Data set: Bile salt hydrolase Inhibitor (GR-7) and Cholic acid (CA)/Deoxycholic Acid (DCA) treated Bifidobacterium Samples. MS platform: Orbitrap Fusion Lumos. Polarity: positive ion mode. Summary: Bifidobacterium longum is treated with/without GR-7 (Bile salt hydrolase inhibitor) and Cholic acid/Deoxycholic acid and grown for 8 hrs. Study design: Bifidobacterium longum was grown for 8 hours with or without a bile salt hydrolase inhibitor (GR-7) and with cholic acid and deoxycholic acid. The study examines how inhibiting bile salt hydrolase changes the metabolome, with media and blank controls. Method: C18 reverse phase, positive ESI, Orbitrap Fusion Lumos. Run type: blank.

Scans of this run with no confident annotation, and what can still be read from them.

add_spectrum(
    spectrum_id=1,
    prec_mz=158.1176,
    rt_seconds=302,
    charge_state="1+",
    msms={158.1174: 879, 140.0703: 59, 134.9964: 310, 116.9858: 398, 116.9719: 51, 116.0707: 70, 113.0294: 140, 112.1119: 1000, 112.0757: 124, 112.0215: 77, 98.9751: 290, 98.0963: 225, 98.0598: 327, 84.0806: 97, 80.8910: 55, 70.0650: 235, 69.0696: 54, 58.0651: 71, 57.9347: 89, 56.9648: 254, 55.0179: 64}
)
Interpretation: Likely formula C8H15NO2 ([M+H]+, ion C8H16NO2+). Confidence 0.82.
Peaks:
- 55.0179 C3H3O+
- 58.0651 C3H8N+
- 69.0696 C5H9+
- 70.0650 C4H8N+
- 84.0806 C5H10N+
- 98.0598 C5H8NO+
- 98.0963 C6H12N+
- 112.0757 C6H10NO+
- 112.1119 C7H14N+
- 116.0707 C5H10NO2+
- 158.1174 C8H16NO2+ (precursor)

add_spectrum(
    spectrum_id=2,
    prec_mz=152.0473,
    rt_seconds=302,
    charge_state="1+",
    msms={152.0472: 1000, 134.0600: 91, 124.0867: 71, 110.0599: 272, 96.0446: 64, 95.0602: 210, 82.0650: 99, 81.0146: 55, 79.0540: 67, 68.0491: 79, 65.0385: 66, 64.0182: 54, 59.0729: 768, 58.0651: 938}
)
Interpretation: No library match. No formula scored well. By mass alone: 96.0446 C5H6NO+, 79.0540 C6H7+, 64.0182 C4H2N+, 58.0651 C3H8N+.

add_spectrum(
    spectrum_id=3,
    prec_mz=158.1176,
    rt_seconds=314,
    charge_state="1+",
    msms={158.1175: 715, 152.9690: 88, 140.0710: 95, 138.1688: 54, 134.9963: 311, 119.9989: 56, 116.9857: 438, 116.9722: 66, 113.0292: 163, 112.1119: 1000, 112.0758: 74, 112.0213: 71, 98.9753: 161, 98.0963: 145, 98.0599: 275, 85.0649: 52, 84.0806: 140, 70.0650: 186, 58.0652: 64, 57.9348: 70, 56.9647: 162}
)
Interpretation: Likely formula C8H15NO2 ([M+H]+, ion C8H16NO2+). Confidence 0.82.
Peaks:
- 58.0652 C3H8N+
- 70.0650 C4H8N+
- 84.0806 C5H10N+
- 85.0649 C5H9O+
- 98.0599 C5H8NO+
- 98.0963 C6H12N+
- 112.0758 C6H10NO+
- 112.1119 C7H14N+
- 158.1175 C8H16NO2+ (precursor)

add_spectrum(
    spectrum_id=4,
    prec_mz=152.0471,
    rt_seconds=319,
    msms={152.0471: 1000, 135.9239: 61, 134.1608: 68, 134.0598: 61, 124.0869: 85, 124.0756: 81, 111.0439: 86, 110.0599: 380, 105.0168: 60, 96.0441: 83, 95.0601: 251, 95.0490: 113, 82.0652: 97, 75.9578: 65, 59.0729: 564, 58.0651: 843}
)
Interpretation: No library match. No formula scored well. By mass alone: 111.0439 C6H7O2+, 95.0490 C6H7O+, 58.0651 C3H8N+.

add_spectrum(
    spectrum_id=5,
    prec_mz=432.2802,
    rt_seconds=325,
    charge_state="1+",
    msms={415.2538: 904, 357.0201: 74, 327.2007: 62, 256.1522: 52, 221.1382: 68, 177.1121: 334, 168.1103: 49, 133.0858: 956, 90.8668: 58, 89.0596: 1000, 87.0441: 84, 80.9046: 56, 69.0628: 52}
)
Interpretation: [M+NH4]+ of C18H38O10, probably Nonaethylene glycol, OCCOCCOCCOCCOCCOCCOCCOCCOCCO. Likely class: Organooxygen compounds. Confidence 0.87.
Structure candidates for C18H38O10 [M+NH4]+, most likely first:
- 87% Nonaethylene glycol, OCCOCCOCCOCCOCCOCCOCCOCCOCCO
- 13% not listed
Peaks:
- 87.0441 C4H7O2+
- 89.0596 C4H9O2+ from *CCOCCO
- 133.0858 C6H13O3+ from *CCOCCOCCO
- 177.1121 C8H17O4+ from *CCOCCOCCOCCO
- 221.1382 C10H21O5+ from *CCOCCOCCOCCOCCO
- 327.2007 C14H31O8+ from *OCCOCCOCCOCCOCCOCCOCCO
- 415.2538 C18H39O10+

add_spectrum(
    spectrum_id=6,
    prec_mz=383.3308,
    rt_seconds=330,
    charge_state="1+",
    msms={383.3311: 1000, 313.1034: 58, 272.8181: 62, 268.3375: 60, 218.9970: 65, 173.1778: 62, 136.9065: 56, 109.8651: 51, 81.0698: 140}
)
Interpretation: The ion is C27H43O+. This scan alone may not settle the call.

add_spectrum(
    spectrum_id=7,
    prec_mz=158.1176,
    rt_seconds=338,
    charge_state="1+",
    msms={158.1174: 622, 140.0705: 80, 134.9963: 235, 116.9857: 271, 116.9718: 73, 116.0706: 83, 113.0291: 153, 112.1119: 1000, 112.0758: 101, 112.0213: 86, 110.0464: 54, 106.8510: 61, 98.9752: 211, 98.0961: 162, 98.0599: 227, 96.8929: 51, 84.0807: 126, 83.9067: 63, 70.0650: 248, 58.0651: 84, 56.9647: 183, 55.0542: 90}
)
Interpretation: Likely formula C8H15NO2 ([M+H]+, ion C8H16NO2+). Likely class: Carboxylic acids and derivatives. Confidence 0.82.
Peaks:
- 55.0542 C4H7+
- 58.0651 C3H8N+
- 70.0650 C4H8N+
- 84.0807 C5H10N+
- 98.0599 C5H8NO+
- 98.0961 C6H12N+
- 112.0758 C6H10NO+
- 112.1119 C7H14N+
- 116.0706 C5H10NO2+
- 158.1174 C8H16NO2+ (precursor)

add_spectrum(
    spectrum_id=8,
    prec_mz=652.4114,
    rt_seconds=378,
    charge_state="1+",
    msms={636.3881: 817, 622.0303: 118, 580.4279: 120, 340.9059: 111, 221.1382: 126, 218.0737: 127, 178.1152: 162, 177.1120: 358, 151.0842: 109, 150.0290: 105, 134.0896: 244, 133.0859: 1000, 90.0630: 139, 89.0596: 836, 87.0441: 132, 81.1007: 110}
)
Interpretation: [M+NH4]+ of C28H58O15, probably HO-PEG14-OH, OCCOCCOCCOCCOCCOCCOCCOCCOCCOCCOCCOCCOCCOCCO. This scan alone may not settle the call. Confidence 0.76.
Structure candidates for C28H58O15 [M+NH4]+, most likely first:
- 76% HO-PEG14-OH, OCCOCCOCCOCCOCCOCCOCCOCCOCCOCCOCCOCCOCCOCCO
- 24% not listed
Peaks:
- 87.0441 C4H7O2+
- 89.0596 C4H9O2+ from *CCOCCO
- 133.0859 C6H13O3+ from *CCOCCOCCO
- 177.1120 C8H17O4+ from *CCOCCOCCOCCO
- 221.1382 C10H21O5+ from *CCOCCOCCOCCOCCO

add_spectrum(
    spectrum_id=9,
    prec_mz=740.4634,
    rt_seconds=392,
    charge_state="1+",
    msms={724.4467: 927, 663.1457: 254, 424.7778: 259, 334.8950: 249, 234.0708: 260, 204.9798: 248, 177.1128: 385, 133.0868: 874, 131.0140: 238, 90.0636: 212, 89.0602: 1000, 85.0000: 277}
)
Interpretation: Tentative composition C32H70NO17+. This scan alone may not settle the call.

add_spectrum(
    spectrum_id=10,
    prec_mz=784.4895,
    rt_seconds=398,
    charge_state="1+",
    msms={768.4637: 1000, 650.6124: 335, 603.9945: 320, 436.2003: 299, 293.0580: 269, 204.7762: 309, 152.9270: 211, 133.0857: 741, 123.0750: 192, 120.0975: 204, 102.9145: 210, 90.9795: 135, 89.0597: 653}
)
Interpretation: Tentative composition C34H74NO18+.

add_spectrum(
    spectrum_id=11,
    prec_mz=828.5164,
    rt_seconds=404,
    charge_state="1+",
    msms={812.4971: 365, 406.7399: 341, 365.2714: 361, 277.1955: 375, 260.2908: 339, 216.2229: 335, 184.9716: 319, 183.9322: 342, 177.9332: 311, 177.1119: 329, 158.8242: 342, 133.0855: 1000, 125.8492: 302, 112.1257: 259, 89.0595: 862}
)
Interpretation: Tentative composition C36H78NO19+. Likely class: Organooxygen compounds. This scan alone may not settle the call. Confidence 0.82.
Peaks:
- 89.0595 C4H9O2+
- 133.0855 C6H13O3+
- 177.1119 C8H17O4+
- 277.1955 C21H25+
- 365.2714 C25H35NO+•

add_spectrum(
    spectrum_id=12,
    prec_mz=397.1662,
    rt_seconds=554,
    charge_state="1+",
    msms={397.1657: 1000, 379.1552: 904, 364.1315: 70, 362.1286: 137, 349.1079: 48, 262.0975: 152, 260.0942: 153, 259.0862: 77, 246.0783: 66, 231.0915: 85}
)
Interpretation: Likely formula C24H20N4O2 ([M+H]+, ion C24H21N4O2+). Confidence 0.88.
Peaks:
- 231.0915 C16H11N2+
- 259.0862 C17H11N2O+
- 260.0942 C17H12N2O+•
- 262.0975 C16H12N3O+
- 349.1079 C22H13N4O+
- 362.1286 C24H16N3O+
- 379.1552 C24H19N4O+
- 397.1657 C24H21N4O2+ (precursor)

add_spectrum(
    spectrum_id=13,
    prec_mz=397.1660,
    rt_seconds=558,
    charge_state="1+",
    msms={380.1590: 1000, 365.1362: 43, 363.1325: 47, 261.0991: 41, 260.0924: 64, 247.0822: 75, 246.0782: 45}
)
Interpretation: The ion is C24H21N4O2+. This scan alone may not settle the call. Some main peaks are unassigned, so the spectrum may be mixed.

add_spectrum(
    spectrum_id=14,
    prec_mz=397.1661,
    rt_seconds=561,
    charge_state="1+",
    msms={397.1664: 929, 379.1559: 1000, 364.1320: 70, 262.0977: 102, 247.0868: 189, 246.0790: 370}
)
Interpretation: Likely formula C24H20N4O2 ([M+H]+, ion C24H21N4O2+). Confidence 0.89.
Peaks:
- 246.0790 C16H10N2O+•
- 247.0868 C16H11N2O+
- 262.0977 C16H12N3O+
- 379.1559 C24H19N4O+
- 397.1664 C24H21N4O2+ (precursor)

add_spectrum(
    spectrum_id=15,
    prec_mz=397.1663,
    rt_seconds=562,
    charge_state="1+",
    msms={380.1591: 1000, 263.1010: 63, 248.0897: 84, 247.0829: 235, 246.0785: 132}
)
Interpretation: The ion is C24H21N4O2+. This scan alone may not settle the call. Some main peaks are unassigned, so the spectrum may be mixed.

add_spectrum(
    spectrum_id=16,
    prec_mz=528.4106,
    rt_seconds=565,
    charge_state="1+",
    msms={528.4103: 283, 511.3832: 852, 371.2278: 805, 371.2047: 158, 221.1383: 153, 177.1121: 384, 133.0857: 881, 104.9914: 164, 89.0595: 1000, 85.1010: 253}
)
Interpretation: Tentatively CCCCCCCCCCOCCOCCOCCOCCOCCOCCOCCOCCO or a related isomer (C26H54O9, [M+NH4]+). Likely class: Organooxygen compounds. Confidence 0.52.
Structure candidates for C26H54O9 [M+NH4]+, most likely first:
- 36% CCCCCCCCCCOCCOCCOCCOCCOCCOCCOCCOCCO
- 4% CC(C)CCCCCCCOCCOCCOCCOCCOCCOCCOCCOCCO
- 60% not listed
Peaks:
- 85.1010 C6H13+
- 89.0595 C4H9O2+
- 133.0857 C6H13O3+
- 177.1121 C8H17O4+
- 221.1383 C10H21O5+
- 371.2278 C16H35O9+
- 511.3832 C26H55O9+
- 528.4103 C26H58NO9+ (precursor)

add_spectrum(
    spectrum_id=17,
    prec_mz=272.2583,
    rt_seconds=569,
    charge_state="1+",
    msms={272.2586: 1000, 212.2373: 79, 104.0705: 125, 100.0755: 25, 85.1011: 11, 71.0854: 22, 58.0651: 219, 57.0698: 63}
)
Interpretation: [M+H]+ of C16H33NO2; probably 2-(Dodecyldimethylammonio)acetate, CCCCCCCCCCCC[N+](C)(C)CC(=O)[O-] or a near isomer. Likely class: Carboxylic acids and derivatives. Confidence 0.81.
Structure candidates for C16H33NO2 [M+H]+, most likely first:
- 81% 2-(Dodecyldimethylammonio)acetate, CCCCCCCCCCCC[N+](C)(C)CC(=O)[O-]
- 19% not listed
Peaks:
- 57.0698 C4H9+
- 58.0651 C3H8N+
- 71.0854 C5H11+
- 85.1011 C6H13+
- 100.0755 C5H10NO+
- 104.0705 C4H10NO2+
- 212.2373 C14H30N+
- 272.2586 C16H34NO2+ (precursor)

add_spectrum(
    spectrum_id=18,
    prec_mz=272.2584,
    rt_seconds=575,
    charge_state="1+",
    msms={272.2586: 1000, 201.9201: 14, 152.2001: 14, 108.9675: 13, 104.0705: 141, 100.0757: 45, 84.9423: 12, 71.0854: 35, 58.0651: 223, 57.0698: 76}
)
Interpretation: [M+H]+ of C16H33NO2; probably 2-(Dodecyldimethylammonio)acetate, CCCCCCCCCCCC[N+](C)(C)CC(=O)[O-] or a near isomer. Confidence 0.81.
Structure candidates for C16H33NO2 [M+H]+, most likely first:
- 81% 2-(Dodecyldimethylammonio)acetate, CCCCCCCCCCCC[N+](C)(C)CC(=O)[O-]
- 19% not listed
Peaks:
- 57.0698 C4H9+
- 58.0651 C3H8N+
- 71.0854 C5H11+
- 100.0757 C5H10NO+
- 104.0705 C4H10NO2+
- 272.2586 C16H34NO2+ (precursor)

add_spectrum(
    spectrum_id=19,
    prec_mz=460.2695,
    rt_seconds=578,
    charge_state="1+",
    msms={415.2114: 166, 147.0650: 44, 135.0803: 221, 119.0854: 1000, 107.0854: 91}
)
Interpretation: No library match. Tentative formulas, best first: C26H38NO6+ (score 0.82, explains 83%). If C26H38NO6+: peaks explained: 415.2114 C24H31O6+, 147.0650 C6H11O4+, 135.0803 C9H11O+, 119.0854 C9H11+, 107.0854 C8H11+. Neutral losses: C2H7N to 415.2114.

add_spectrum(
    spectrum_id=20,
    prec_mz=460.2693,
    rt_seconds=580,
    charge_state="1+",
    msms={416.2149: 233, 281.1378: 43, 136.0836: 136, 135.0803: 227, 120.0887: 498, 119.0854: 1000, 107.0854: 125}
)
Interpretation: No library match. No formula scored well. By mass alone: 135.0803 C9H11O+, 119.0854 C9H11+, 107.0854 C8H11+.

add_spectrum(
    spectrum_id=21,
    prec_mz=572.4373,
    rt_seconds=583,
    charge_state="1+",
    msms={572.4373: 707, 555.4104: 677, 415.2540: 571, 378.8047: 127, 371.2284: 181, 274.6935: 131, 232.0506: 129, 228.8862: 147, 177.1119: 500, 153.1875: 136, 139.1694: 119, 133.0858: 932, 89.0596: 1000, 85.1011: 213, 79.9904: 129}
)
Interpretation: Tentatively CCCCCCCCCCOCCOCCOCCOCCOCCOCCOCCOCCOCCO or a related isomer (C28H58O10, [M+NH4]+). Likely class: Organooxygen compounds. Confidence 0.53.
Structure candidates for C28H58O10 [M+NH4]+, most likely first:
- 53% CCCCCCCCCCOCCOCCOCCOCCOCCOCCOCCOCCOCCO
- 4% CC(C)CCCCCCCOCCOCCOCCOCCOCCOCCOCCOCCOCCO
- 43% not listed
Peaks:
- 85.1011 C6H13+
- 89.0596 C4H9O2+
- 133.0858 C6H13O3+
- 177.1119 C8H17O4+
- 371.2284 C16H35O9+
- 415.2540 C18H39O10+
- 555.4104 C28H59O10+
- 572.4373 C28H62NO10+ (precursor)

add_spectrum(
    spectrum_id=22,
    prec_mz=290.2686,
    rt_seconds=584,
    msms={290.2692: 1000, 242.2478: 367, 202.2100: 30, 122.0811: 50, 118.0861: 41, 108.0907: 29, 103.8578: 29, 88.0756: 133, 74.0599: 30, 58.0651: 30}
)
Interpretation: Likely formula C16H35NO3 ([M+H]+, ion C16H36NO3+). Likely class: Organonitrogen compounds. Confidence 0.86.
Structure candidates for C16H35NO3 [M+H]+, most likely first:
- 49% N,N-bis(2-hydroxyethyl)dodecan-1-amine oxide, CCCCCCCCCCCC[N+]([O-])(CCO)CCO
- 51% not listed
Peaks:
- 58.0651 C3H8N+
- 74.0599 C3H8NO+
- 88.0756 C4H10NO+
- 118.0861 C5H12NO2+
- 122.0811 C4H12NO3+
- 242.2478 C15H32NO+
- 290.2692 C16H36NO3+ (precursor)
